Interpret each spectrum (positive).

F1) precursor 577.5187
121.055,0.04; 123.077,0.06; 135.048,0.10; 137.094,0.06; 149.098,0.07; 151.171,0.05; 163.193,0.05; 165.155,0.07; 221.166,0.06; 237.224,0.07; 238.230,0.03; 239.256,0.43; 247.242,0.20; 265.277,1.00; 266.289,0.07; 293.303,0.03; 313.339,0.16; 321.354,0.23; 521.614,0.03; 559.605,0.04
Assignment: Ion formula C37H69O4+; adduct and structure open. A better scan would help confirm this. It comes off at 70.4 min.

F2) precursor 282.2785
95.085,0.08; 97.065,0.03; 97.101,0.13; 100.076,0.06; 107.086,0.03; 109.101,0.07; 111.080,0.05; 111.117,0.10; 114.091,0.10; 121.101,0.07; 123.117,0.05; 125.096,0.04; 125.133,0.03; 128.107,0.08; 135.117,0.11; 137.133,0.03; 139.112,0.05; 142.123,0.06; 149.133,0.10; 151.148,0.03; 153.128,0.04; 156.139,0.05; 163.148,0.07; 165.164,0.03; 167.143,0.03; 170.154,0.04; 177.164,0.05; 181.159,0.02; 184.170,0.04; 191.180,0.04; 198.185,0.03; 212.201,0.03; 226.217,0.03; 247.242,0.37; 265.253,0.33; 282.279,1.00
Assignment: Tentatively the lipid FA 18:1 amide (C18H35NO, [M+H]+). It comes off at 69.9 min.
Annotated peaks: 282.279 precursor | 265.253 C18H33O+ (loss of NH3) | 247.242 C18H31+ (loss of H2O + NH3) | 226.217 C14H28NO+ (loss of C4H8) | 212.201 C13H26NO+ (loss of C5H10) | 198.185 C12H24NO+ (loss of C6H12) | 184.170 C11H22NO+ (loss of C7H14) | 181.159 C12H21O+ | 170.154 C10H20NO+ | 167.143 C11H19O+ | 165.164 C12H21+ | 156.139 C9H18NO+ | 153.128 C10H17O+ | 151.148 C11H19+ | 149.133 C11H17+ | 142.123 C8H16NO+ | 139.112 C9H15O+ | 137.133 C10H17+ | 135.117 C10H15+ | 128.107 C7H14NO+ | 125.133 C9H17+ | 125.096 C8H13O+ | 123.117 C9H15+ | 121.101 C9H13+ | 114.091 C6H12NO+ | 111.117 C8H15+ | 111.080 C7H11O+ | 109.101 C8H13+ | 107.086 C8H11+ | 100.076 C5H10NO+ | 97.101 C7H13+ | 97.065 C6H9O+ | 95.085 C7H11+

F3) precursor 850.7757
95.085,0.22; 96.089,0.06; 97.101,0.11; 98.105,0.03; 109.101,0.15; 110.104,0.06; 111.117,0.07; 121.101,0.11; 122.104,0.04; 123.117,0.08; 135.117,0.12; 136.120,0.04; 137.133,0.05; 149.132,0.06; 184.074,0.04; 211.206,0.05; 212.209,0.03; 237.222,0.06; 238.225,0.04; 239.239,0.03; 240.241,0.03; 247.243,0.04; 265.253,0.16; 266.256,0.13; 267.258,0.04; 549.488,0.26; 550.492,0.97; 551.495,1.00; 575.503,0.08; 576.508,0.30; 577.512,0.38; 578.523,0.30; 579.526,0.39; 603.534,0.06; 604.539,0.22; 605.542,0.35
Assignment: Best ion formula, uncertain: C53H102NO6+. The selected precursor is its M+2 isotope peak. It comes off at 70.4 min.

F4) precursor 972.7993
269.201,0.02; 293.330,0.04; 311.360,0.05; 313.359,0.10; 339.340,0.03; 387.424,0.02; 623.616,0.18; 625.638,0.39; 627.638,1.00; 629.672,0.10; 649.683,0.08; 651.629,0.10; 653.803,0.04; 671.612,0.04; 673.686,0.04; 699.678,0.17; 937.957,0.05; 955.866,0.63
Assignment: Best ion formula, uncertain: C63H106NO6+. It comes off at 69.9 min.

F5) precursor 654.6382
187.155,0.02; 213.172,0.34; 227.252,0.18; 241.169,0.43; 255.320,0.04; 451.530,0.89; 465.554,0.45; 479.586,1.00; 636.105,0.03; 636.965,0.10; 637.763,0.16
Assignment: Best ion formula, uncertain: C41H84NO4+. A better scan would help confirm this. It comes off at 69.8 min.

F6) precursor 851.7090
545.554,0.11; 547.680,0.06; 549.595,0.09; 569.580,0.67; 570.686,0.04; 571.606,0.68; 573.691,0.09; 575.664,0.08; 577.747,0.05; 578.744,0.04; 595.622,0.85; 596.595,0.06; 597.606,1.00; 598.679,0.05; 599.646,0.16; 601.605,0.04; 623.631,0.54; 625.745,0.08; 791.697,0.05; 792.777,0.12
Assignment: Ion formula C53H96NaO6+; adduct and structure open. A better scan would help confirm this. It comes off at 69.9 min.

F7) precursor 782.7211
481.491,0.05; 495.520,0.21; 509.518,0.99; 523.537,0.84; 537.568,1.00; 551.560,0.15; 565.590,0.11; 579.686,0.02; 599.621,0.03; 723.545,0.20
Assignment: Best ion formula, uncertain: C48H96NO6+. It comes off at 70.0 min.

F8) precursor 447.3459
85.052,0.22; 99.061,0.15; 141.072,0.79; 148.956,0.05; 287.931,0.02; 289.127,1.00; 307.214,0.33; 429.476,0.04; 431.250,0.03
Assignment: Best ion formula, uncertain: C28H47O4+. A better scan would help confirm this. Much of the strong signal is not assigned to this ion. It comes off at 70.1 min.

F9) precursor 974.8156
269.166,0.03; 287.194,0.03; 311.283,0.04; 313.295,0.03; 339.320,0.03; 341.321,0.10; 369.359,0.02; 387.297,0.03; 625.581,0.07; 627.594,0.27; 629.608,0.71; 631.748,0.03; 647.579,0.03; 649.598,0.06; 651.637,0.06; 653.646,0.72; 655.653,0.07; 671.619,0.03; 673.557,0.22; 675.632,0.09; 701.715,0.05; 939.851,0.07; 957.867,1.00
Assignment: Best ion formula, uncertain: C63H108NO6+. It comes off at 70.4 min.
Annotated peaks: 701.715 C48H93O2+ | 673.557 C46H73O3+ | 629.608 C39H81O5+ | 627.594 C39H79O5+ | 341.321 C25H41+

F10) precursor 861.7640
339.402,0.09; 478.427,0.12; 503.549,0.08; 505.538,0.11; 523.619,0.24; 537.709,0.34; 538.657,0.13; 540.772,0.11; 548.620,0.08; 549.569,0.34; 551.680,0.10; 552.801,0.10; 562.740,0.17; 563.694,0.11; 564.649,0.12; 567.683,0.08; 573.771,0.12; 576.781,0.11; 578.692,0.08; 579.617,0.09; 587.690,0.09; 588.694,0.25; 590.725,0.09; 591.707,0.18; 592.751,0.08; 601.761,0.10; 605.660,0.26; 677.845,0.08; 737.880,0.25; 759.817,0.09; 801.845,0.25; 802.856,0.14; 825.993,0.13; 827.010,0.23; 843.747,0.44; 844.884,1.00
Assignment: Best ion formula, uncertain: C53H101N2O6+. This ion alone may not settle the call. It comes off at 69.8 min.

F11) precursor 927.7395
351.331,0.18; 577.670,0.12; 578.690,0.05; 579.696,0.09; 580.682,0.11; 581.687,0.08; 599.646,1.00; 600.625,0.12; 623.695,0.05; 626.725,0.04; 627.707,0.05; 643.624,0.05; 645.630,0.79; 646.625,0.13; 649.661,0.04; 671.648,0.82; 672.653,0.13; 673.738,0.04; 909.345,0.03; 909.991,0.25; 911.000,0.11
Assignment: Best ion formula, uncertain: C59H100NaO6+. It comes off at 70.2 min.
Annotated peaks: 643.624 C40H83O5+

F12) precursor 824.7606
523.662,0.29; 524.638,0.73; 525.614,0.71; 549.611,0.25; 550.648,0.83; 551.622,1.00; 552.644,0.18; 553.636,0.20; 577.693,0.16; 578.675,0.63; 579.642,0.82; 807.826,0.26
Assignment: Best ion formula, uncertain: C51H100NO6+. The selected precursor is its M+2 isotope peak. It comes off at 70.4 min.

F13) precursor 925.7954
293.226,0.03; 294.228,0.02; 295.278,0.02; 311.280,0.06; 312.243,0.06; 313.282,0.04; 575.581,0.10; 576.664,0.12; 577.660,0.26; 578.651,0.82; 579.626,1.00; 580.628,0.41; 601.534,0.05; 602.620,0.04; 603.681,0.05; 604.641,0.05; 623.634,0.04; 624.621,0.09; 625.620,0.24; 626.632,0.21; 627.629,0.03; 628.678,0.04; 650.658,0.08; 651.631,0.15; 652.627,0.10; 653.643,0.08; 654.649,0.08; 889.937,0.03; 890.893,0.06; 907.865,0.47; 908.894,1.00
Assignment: Best ion formula, uncertain: C58H105N2O6+. This ion alone may not settle the call. It comes off at 70.2 min.

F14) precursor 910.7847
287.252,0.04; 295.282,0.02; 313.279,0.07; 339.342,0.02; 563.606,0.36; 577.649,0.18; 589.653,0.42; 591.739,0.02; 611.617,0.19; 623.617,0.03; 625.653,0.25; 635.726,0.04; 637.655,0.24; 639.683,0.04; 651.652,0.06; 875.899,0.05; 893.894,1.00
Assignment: Best ion formula, uncertain: C58H104NO6+. It comes off at 70.1 min.

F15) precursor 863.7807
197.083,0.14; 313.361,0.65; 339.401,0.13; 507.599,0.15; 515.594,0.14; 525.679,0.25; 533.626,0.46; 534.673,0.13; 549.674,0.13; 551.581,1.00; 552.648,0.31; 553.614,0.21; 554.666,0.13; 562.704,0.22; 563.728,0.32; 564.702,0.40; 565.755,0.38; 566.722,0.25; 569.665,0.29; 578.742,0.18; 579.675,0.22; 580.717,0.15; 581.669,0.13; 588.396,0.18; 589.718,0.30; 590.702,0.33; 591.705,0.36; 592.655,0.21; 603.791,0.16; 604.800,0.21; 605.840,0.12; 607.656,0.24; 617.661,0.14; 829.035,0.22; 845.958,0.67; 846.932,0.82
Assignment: Best ion formula, uncertain: C53H103N2O6+. This ion alone may not settle the call. It comes off at 70.4 min.

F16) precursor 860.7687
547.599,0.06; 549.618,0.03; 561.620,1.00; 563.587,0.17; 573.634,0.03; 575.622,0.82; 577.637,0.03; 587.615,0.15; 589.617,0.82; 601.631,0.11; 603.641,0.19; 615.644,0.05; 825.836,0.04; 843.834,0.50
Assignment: Ion formula C54H102NO6+; adduct and structure open. A better scan would help confirm this. It comes off at 70.1 min.

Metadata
Source: Homo sapiens
Acquired on: LTQ Orbitrap Velos
Time: 3 hours
Method: lipidomics, positive mode
Treatment: MERS-CoV expressing RFP infection
Material: Calu-3 2B4 cells
Study: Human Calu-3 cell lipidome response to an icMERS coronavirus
